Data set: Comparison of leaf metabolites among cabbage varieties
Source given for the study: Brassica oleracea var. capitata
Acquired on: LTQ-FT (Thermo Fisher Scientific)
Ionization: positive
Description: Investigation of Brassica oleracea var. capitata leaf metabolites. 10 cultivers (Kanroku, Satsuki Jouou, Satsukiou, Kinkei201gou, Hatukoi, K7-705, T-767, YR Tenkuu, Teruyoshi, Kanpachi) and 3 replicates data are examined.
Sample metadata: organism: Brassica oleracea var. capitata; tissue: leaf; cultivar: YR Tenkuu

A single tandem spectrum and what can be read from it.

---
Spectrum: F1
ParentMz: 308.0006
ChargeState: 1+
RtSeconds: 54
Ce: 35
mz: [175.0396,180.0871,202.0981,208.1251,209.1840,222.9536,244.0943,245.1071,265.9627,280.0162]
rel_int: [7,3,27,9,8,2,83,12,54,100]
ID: Reads as inorganic or metal-containing ion. This scan alone may not settle the call.
